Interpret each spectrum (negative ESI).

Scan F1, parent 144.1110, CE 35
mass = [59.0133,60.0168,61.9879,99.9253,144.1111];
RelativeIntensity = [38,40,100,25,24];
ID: The ion is C8H15O2-. The selected precursor is its M+1 isotope peak. Elutes at 8.6 min.

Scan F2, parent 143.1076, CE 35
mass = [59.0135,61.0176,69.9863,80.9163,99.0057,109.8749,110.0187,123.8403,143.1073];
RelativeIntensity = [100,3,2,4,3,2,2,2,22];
label = ["C2H3O2- (C6H12 lost)","","","","","","","","C8H15O2- (precursor)"]
ID: C8H15O2-; most likely C8H16O2 as [M-H]-. No structure assigned. This scan alone may not settle the call. Elutes at 8.6 min.
Chance of each structure for C8H16O2 [M-H]-: Hexyl acetate, CCCCCCOC(C)=O (0.22); none of these (0.78)

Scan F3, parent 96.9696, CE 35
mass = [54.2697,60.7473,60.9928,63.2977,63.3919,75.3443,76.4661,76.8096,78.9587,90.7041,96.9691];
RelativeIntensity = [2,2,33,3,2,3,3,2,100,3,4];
label = ["","","CHO3- (HCl lost)","","","","","","CClO2- (H2O lost)","","CH2ClO3- (precursor)"]
ID: CH2ClO3-; most likely CH3ClO3 as [M-H]-. No structure assigned. This scan alone may not settle the call. Elutes at 8.6 min.
Chance of each structure: chloromethanetriol, OC(O)(O)Cl as [M-H]- (0.25); Carbonic acid, O=C(O)O as [M+Cl]- (0.04); none of these (0.71)

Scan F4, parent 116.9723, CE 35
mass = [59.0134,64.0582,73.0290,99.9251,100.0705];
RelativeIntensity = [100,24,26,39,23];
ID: Not annotated. Elutes at 8.6 min.

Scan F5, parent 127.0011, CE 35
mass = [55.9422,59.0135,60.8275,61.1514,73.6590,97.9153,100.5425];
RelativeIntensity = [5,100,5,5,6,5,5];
label = ["","C2H3O2- (CHNaO2 lost)","","","","",""]
ID: Ion formula probably C3H4NaO4-. This ion alone may not settle the call. Elutes at 8.6 min.

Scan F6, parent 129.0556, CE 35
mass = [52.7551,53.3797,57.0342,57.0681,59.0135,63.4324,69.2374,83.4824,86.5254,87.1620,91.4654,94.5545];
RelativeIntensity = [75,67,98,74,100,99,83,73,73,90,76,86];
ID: The ion is C6H9O3-. Some main peaks are unassigned, so the spectrum may be mixed. Elutes at 8.6 min.

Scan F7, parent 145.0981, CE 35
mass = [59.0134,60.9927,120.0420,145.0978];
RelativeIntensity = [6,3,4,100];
label = ["C2H3O2- (C4H10N2 lost)","","","C6H13N2O2- (precursor)"]
ID: C6H13N2O2-; most likely C6H14N2O2 as [M-H]-. No structure assigned. Elutes at 8.6 min.

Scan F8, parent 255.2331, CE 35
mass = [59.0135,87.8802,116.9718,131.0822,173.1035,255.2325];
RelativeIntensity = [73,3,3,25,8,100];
label = ["C2H3O2- (C14H28 lost)","","","","","C16H31O2- (precursor)"]
ID: C16H31O2-; most likely C16H32O2 as [M-H]-. No structure assigned. Elutes at 8.6 min.
Chance of each structure for C16H32O2 [M-H]-: Palmitic acid, CCCCCCCCCCCCCCCC(=O)O (0.16); Tetradecyl acetate, CCCCCCCCCCCCCCOC(C)=O (0.05); 3,13-dimethyltetradecanoic acid, CC(C)CCCCCCCCCC(C)CC(=O)O (0.04); 3,5-dimethyl-tetradecanoic acid, CCCCCCCCCC(C)CC(C)CC(=O)O (0.03); none of these (0.72)

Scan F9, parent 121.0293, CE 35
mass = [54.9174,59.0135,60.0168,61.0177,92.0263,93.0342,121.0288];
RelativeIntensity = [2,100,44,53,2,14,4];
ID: C7H5O2-; most likely C7H6O2 as [M-H]-. No structure assigned. Elutes at 8.6 min.

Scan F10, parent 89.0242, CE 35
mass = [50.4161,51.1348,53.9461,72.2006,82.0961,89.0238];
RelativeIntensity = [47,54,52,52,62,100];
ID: The ion is C3H5O3-. This scan alone may not settle the call. Some main peaks are unassigned, so the spectrum may be mixed. Elutes at 8.6 min.

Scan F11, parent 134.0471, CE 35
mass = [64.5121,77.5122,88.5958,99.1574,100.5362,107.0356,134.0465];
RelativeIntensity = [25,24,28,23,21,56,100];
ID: The ion is C5H4N5-. This scan alone may not settle the call. Elutes at 8.6 min.

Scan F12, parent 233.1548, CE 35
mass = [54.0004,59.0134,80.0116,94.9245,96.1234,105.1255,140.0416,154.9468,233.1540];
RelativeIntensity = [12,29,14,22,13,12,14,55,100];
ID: The ion is C15H21O2-. This scan alone may not settle the call. Some main peaks are unassigned, so the spectrum may be mixed. Elutes at 8.6 min.

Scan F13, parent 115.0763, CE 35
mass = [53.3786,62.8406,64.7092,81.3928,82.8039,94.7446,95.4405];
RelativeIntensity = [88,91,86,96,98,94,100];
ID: Ion formula probably C6H11O2-. This scan alone may not settle the call. Some main peaks are unassigned, so the spectrum may be mixed. The spectrum may be mixed. Elutes at 8.6 min.

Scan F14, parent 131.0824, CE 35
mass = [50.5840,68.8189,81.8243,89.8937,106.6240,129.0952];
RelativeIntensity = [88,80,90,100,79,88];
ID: The ion is C5H11N2O2-. Possibly formed in the source. Some main peaks are unassigned, so the spectrum may be mixed. Elutes at 8.6 min.

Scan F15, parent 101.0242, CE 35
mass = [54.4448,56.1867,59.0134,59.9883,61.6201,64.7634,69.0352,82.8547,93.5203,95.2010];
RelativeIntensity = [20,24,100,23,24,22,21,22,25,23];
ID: C4H5O3-; most likely C4H6O3 as [M-H]-. No structure assigned. Some main peaks are unassigned, so the spectrum may be mixed. Elutes at 8.6 min.

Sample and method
Sample origin: Vibrio cholerae
Acquired on: Thermo Fusion Orbitrap
This injection: strain: N16961 background; method: hilic neg; material: bacterial cells; factor: mutanat; sample source: Bacterial origin
Dataset: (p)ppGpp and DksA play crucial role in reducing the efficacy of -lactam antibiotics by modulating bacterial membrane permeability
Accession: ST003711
